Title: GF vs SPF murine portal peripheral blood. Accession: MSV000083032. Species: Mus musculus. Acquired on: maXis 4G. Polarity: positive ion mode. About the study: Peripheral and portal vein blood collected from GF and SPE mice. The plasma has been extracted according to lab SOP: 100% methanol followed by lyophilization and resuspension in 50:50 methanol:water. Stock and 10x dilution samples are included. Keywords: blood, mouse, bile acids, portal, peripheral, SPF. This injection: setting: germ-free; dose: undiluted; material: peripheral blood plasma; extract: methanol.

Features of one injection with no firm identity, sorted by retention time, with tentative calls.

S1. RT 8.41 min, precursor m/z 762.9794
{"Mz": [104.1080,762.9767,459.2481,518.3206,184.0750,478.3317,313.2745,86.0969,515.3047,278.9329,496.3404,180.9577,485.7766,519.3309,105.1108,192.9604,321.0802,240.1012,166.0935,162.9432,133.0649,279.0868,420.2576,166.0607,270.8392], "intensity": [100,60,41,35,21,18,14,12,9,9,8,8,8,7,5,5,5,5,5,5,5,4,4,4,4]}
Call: Fragments with one fitting formula: 104.1080 C5H14NO+, 86.0969 C5H12N+. Often a marker: 104.1080 (choline); isomers are possible. No formula scored well. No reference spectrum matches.

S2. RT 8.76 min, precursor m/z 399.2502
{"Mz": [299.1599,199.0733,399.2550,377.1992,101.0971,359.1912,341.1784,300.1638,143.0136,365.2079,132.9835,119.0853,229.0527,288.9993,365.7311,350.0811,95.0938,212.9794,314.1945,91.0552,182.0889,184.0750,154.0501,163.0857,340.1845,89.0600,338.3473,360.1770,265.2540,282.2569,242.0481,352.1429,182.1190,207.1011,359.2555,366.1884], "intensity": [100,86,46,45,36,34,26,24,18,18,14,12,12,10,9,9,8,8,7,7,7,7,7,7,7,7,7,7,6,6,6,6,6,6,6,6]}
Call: Tentative composition C18H40O7P+.

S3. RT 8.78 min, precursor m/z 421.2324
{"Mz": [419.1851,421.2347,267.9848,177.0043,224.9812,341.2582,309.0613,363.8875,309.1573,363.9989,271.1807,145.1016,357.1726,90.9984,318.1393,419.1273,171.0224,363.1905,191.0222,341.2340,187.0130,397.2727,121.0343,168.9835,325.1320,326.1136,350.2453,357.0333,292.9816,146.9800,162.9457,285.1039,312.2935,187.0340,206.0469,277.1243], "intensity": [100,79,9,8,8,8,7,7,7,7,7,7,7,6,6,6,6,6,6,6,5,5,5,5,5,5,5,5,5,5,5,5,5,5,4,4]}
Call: Tentative composition C18H39NaO7P+. This scan alone may not settle the call.

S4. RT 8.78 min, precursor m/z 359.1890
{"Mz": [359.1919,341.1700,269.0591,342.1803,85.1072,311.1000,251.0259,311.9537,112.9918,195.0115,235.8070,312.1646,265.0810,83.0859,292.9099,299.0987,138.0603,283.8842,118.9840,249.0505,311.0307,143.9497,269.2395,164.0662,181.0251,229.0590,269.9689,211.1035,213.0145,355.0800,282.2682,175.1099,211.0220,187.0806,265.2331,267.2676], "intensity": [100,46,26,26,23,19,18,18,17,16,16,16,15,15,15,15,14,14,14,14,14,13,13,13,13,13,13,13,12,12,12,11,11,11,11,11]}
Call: Fragments with one fitting formula: 83.0859 C6H11+. No formula scored well. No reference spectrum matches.

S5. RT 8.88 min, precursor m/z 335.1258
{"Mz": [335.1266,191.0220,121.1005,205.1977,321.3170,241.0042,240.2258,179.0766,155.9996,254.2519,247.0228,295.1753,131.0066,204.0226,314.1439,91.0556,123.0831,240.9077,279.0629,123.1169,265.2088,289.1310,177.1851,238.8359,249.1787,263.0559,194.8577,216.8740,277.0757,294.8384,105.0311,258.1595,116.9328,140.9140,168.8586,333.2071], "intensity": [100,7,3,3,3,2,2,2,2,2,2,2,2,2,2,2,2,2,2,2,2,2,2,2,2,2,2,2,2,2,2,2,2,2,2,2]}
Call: Fragments with one fitting formula: 123.1169 C9H15+, 91.0556 C7H7+. Often a marker: 91.0556 (benzyl or tropylium); isomers are possible. No formula scored well. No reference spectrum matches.

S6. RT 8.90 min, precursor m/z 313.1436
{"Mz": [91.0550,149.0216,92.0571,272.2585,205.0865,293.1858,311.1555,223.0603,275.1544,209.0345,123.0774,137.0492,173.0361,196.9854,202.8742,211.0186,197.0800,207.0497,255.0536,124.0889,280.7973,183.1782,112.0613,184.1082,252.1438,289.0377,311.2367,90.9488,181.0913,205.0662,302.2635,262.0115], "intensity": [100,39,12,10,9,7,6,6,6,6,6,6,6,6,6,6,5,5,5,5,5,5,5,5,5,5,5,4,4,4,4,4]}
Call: Peaks explained: 205.0865 C12H13O3+, 91.0550 C7H7+. Tentatively Benzyl butyl phthalate, CCCCOC(=O)c1ccccc1C(=O)OCc1ccccc1 or a related isomer (C19H20O4, [M+H]+).
Possible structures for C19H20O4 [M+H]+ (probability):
Benzyl butyl phthalate, CCCCOC(=O)c1ccccc1C(=O)OCc1ccccc1 (0.58)
none of these (0.42)

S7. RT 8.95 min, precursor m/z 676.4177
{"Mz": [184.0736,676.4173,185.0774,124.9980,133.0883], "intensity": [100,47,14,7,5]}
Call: Tentatively the lipid PC 26:3;O2 (C34H62NO10P, [M+H]+).

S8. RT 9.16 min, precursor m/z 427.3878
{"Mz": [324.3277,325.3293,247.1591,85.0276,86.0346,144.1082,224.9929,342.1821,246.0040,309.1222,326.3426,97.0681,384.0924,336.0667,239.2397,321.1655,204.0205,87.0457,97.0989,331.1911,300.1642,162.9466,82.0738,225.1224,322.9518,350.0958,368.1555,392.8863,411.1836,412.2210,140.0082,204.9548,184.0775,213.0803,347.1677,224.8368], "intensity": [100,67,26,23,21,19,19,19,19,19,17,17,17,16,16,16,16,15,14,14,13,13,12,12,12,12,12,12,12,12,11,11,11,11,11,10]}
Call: Tentative composition C25H51N2O3+. This scan alone may not settle the call. Some main peaks are unassigned, so the spectrum may be mixed.

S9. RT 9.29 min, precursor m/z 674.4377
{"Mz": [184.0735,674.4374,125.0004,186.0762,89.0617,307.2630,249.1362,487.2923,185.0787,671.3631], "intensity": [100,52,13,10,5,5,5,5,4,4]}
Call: Formula candidates: C33H66NNaO9P+ (69% of fragment height). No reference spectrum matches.

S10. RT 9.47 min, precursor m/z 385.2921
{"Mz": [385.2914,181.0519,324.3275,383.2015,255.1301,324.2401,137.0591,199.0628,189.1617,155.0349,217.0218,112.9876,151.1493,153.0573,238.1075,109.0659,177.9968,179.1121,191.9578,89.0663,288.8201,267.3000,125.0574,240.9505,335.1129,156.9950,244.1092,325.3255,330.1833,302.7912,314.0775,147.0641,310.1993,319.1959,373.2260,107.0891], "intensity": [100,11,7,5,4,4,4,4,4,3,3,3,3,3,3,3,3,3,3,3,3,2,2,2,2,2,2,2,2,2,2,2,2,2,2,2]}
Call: Fragments with one fitting formula: 151.1493 C11H19+, 109.0659 C7H9O+. No formula scored well. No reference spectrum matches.

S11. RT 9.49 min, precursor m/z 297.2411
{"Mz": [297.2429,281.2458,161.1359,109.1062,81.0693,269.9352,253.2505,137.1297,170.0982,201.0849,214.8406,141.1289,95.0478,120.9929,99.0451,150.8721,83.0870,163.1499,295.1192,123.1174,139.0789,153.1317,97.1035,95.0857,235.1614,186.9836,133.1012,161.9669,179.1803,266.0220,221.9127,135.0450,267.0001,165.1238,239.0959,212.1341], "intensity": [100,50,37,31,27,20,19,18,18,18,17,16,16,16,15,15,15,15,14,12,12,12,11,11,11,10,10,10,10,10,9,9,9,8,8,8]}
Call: Fragments with one fitting formula: 123.1174 C9H15+, 95.0857 C7H11+. No formula scored well. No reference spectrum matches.

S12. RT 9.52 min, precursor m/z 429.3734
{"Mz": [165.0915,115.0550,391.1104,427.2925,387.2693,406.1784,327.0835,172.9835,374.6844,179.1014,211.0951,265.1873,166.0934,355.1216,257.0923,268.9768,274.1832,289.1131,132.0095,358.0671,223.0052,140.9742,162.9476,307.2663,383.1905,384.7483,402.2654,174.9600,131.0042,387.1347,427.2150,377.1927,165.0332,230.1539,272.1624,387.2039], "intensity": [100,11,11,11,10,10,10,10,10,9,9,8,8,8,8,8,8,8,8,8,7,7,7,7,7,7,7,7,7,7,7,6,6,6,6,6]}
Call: Assigned ions: 165.0915 C10H13O2+, 115.0550 C9H7+. Tentative composition C29H49O2+.

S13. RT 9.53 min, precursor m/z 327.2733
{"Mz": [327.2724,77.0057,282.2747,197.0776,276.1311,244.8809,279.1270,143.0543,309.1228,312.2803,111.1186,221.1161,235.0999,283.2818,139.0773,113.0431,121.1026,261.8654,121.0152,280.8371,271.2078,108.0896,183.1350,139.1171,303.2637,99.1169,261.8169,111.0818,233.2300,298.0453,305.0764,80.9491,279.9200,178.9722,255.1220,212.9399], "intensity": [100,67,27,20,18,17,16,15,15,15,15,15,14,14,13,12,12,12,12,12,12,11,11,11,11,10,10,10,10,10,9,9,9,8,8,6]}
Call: Fragments with one fitting formula: 121.1026 C9H13+, 111.0818 C7H11O+, 99.1169 C7H15+. No formula scored well. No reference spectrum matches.

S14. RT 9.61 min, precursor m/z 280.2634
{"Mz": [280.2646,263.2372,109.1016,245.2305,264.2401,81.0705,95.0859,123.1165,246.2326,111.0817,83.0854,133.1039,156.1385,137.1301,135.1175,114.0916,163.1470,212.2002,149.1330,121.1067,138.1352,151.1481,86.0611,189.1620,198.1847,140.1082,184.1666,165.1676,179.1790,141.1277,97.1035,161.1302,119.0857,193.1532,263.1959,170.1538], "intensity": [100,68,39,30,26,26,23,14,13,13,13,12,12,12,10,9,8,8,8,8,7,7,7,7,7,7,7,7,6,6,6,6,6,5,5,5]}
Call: Precursor loses NH3 to 263.2372. Assigned ions: 263.2372 C18H31O+, 109.1016 C8H13+. Tentatively the lipid FA 18:2 amide (C18H33NO, [M+H]+).

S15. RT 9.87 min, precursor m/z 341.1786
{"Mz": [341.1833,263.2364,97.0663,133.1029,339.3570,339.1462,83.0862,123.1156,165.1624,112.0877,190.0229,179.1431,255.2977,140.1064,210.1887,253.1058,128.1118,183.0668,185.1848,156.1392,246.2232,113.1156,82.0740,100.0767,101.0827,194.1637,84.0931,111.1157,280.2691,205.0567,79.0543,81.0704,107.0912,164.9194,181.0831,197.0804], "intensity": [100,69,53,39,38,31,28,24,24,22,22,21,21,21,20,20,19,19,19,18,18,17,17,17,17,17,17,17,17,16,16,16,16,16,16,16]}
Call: Fragments with one fitting formula: 100.0767 C5H10NO+, 83.0862 C6H11+, 81.0704 C6H9+, 79.0543 C6H7+. No formula scored well. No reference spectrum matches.

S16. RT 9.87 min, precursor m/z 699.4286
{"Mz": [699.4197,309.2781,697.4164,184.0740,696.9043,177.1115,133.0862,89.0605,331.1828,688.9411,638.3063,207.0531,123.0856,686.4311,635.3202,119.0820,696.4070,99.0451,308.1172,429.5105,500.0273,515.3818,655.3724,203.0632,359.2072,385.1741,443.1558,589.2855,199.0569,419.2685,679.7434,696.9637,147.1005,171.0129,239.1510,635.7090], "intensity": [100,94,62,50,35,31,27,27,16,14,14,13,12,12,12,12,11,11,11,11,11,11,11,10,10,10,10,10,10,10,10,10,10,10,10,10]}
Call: Fragments with one fitting formula: 119.0820 C4H11N2O2+, 99.0451 C5H7O2+, 89.0605 C4H9O2+. Often a marker: 89.0605 (polyethylene glycol unit); isomers are possible. No formula scored well. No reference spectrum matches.
